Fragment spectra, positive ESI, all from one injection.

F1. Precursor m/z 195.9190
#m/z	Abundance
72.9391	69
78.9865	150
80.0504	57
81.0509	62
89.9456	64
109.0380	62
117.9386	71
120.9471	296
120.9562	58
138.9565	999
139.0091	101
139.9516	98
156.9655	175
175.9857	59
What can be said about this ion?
Likely inorganic or metal-containing ion. (p = 0.80). Observed at 3 s.

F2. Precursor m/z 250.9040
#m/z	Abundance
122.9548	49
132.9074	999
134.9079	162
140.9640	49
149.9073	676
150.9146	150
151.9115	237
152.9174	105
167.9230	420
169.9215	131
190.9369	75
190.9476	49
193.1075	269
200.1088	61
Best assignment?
Likely inorganic or metal-containing ion. (p = 0.80). Observed at 7 s.

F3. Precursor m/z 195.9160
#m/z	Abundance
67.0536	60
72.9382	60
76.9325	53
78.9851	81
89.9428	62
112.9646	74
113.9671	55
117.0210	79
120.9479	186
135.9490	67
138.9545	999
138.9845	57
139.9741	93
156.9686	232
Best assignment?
Likely inorganic or metal-containing ion. (p = 0.80). Observed at 7 s.

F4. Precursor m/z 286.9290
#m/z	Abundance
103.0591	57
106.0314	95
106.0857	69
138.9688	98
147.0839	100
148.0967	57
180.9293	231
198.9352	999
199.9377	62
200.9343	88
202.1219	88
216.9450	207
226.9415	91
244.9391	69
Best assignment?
Likely inorganic or metal-containing ion. (p = 0.80). Observed at 10 s.

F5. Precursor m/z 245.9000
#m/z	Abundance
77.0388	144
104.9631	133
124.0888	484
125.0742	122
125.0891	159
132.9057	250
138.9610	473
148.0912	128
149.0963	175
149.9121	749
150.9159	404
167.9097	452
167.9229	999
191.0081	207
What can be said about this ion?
Likely inorganic or metal-containing ion. A better scan would help confirm this. (p = 0.78). Observed at 18 s.

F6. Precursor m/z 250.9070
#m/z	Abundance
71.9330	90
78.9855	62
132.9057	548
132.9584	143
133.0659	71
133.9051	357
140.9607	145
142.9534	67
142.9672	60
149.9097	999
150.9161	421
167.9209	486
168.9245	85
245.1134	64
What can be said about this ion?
Likely inorganic or metal-containing ion. (p = 0.80). Observed at 21 s.

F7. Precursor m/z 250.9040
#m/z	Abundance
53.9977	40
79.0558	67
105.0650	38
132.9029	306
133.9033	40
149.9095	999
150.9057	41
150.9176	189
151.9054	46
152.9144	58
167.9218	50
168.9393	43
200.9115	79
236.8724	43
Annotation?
Likely inorganic or metal-containing ion. (p = 0.80). Observed at 34 s.

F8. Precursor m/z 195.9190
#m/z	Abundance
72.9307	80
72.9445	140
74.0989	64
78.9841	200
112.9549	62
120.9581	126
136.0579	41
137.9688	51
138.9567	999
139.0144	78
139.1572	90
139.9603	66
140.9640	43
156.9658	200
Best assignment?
Likely inorganic or metal-containing ion. (p = 0.80). Observed at 34 s.

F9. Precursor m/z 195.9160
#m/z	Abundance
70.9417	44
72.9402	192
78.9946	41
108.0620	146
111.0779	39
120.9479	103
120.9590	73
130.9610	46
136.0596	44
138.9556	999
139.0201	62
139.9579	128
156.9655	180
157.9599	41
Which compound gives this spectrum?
Likely inorganic or metal-containing ion. (p = 0.80). Observed at 35 s.

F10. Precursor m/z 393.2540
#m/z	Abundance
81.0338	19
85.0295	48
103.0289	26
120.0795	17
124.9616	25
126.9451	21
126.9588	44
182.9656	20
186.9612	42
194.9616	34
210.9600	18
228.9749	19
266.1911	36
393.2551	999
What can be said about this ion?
By mass alone: 85.0295 C4H5O2+. No formula scored well. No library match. Observed at 48 s.

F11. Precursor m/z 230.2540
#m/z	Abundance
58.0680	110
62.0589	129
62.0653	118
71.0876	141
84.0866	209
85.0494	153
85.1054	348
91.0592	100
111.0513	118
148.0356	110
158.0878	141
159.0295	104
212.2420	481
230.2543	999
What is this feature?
Losses from the precursor: H2O to 212.2420. No formula scored well. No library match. Observed at 60 s.

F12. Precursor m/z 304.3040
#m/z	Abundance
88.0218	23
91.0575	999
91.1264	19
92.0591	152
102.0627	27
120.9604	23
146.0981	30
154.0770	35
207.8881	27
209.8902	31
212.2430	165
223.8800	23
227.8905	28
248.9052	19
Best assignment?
Best ion formula, uncertain: C21H38N+. A better scan would help confirm this. Much of the strong signal is not assigned to this ion. Observed at 76 s.

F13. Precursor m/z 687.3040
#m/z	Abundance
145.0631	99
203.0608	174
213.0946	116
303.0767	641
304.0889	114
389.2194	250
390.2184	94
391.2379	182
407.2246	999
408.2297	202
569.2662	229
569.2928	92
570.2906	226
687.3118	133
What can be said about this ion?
Best ion formula, uncertain: C34H48NaO13+. A better scan would help confirm this. Observed at 82 s.

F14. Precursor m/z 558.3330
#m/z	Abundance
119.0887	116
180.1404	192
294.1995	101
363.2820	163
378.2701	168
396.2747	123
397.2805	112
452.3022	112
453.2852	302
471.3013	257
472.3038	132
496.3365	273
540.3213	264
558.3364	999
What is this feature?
Losses from the precursor: H2O to 540.3213. No formula scored well. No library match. Observed at 83 s.

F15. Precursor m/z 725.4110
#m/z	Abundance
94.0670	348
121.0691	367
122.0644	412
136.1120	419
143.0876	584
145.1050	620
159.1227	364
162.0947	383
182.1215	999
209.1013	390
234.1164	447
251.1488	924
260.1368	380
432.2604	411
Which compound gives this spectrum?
No formula scored well. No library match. Observed at 86 s.

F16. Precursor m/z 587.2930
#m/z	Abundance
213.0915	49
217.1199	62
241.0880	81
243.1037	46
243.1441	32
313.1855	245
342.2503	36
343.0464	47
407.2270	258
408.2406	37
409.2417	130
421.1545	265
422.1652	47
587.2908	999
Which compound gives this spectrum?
Losses from the precursor: C6H12O6 to 407.2270. No formula scored well. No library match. Observed at 88 s.

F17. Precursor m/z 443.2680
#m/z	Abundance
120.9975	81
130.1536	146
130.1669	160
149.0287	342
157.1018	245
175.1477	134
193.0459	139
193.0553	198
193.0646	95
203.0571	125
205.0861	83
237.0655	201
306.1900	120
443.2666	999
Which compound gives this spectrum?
By mass alone: 157.1018 C12H13+. No formula scored well. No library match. Observed at 90 s.

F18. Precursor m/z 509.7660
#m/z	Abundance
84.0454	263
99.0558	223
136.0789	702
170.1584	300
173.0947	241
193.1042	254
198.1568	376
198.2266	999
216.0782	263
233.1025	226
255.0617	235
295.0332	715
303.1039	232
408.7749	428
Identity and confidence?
By mass alone: 99.0558 C4H7N2O+, 84.0454 C4H6NO+. Commonly read as 84.0454 (glutamate or glutamine fragment), though other structures fit. No formula scored well. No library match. Observed at 94 s.

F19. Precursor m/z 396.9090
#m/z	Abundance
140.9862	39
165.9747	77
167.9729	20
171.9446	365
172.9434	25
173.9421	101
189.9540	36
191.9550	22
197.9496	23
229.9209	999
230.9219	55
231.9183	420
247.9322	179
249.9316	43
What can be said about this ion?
Likely inorganic or metal-containing ion. (p = 0.80). Observed at 105 s.

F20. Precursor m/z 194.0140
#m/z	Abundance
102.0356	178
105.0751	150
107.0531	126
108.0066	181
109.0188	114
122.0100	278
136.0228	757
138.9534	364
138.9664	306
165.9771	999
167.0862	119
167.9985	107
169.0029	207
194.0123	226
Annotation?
No formula scored well. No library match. Observed at 106 s.

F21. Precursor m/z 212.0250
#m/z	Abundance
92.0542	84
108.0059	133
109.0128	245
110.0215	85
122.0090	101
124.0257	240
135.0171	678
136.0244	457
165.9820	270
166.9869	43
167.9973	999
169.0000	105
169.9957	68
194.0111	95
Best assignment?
Losses from the precursor: C2H6O to 165.9820. Ranked ion formulas (unconfirmed): C5H10NO6S+ (score 0.51, explains 69%). If C5H10NO6S+: peaks explained: 167.9973 C3H6NO5S+, 165.9820 C3H4NO5S+, 136.0244 C3H6NO5+, 124.0257 C2H6NO5+, 122.0090 C2H4NO5+. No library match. Observed at 106 s.

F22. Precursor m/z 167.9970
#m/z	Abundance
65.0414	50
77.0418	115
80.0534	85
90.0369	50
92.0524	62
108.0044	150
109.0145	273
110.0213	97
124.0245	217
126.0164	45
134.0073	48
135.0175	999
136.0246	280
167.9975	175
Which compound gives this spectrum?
Ranked ion formulas (unconfirmed): C3H6NO5S+ (score 0.39, explains 50%). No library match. Observed at 108 s.

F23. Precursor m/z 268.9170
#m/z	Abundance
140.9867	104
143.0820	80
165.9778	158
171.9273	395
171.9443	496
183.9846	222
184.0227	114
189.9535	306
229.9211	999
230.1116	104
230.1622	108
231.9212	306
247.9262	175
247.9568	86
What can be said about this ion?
Likely inorganic or metal-containing ion. (p = 0.65). Observed at 111 s.

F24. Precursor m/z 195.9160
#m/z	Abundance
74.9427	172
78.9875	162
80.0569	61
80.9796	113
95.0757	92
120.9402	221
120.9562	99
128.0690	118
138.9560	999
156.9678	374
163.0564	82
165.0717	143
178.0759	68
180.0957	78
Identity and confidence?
Likely inorganic or metal-containing ion. A better scan would help confirm this. (p = 0.78). Observed at 111 s.

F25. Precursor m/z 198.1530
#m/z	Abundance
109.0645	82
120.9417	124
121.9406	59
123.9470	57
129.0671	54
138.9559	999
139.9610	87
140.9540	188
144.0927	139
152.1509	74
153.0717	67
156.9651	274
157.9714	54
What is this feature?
No formula scored well. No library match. Observed at 118 s.

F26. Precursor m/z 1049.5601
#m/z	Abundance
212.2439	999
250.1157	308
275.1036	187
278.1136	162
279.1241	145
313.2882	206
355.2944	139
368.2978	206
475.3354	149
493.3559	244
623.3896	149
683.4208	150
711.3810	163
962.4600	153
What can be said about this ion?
C48H77N10O16+; most likely C48H76N10O16 as [M+H]+. No structure assigned. Likely class: Peptidomimetics. (p = 0.81). Observed at 122 s.
Assigned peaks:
- 250.1157 C7H16N5O5+
- 275.1036 C14H15N2O4+
- 278.1136 C9H12N9O2+
- 279.1241 C15H19O5+
- 313.2882 C18H37N2O2+
- 355.2944 C16H35N8O+
- 368.2978 C25H38NO+
Structure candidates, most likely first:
- Bacillopeptin C, CC(C)CCCCCCCCCCC1CC(=O)NC(CC(N)=O)C(=O)NC(Cc2ccc(O)cc2)C(=O)NC(CC(N)=O)C(=O)NC(CO)C(=O)NC(CCC(=O)O)C(=O)NC(CO)C(=O)NC(C(C)O)C(=O)N1 as [M+H]+ (0.38)
- Bacillomycin Lc 4, CCCCCCCCCCCCCC1CC(=O)NC(CC(N)=O)C(=O)NC(Cc2ccc(O)cc2)C(=O)NC(CC(N)=O)C(=O)NC(CO)C(=O)NC(CCC(=O)O)C(=O)NC(CO)C(=O)NC(C(C)O)C(=O)N1 as [M+H]+ (0.14)
- CC(C)CCCCCCCCC1CC(=O)NC(CC(=O)O)C(=O)NC(Cc2ccc(O)cc2)C(=O)NC(CC(N)=O)C(=O)N2CCCC2C(=O)NC(CCC(=O)O)C(=O)NC(CO)C(=O)NC(C(C)O)C(=O)N1 as [M+NH4]+ (0.11)
- other (0.37)

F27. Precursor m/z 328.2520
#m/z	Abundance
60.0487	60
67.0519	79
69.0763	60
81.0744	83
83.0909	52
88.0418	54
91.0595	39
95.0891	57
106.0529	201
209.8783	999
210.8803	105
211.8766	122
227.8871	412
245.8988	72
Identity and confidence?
Best ion formula, uncertain: C18H34NO4+. Much of the strong signal is not assigned to this ion. Observed at 129 s.

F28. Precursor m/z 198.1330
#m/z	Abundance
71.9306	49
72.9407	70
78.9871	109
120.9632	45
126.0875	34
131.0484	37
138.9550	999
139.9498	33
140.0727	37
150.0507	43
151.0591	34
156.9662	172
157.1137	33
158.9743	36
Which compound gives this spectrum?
Best ion formula, uncertain: C11H20NS+. A better scan would help confirm this. Much of the strong signal is not assigned to this ion. Observed at 129 s.

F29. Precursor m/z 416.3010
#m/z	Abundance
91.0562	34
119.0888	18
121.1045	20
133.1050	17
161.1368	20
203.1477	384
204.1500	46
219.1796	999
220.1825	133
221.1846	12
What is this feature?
Ranked ion formulas (unconfirmed): C26H42NOS+ (score 0.20, explains 62%). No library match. Observed at 131 s.

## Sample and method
Sample origin: Bacillus velezensis and Rhizoctonia solani
Mass spectrometer: Xevo G2 Q-Tof
Study design: Bacillus velezensis was grown alone and in co-culture with the pathogens Burkholderia glumae, Gaeumannomyces graminis and Rhizoctonia solani on LB or PDA. Extracts from monocultures, co-culture zones and interaction zones were compared with medium blanks to study metabolites produced during antagonism.
Preparation in this study: Extracts from agar cultures analysed by LC-MS on a Xevo G2 Q-Tof, centroid data; three injections per sample.
Treatment: co-culture with R. solani
Setting: co-culture zone, B. velezensis side
Project: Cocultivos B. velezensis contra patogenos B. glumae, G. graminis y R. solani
Keywords: coculture
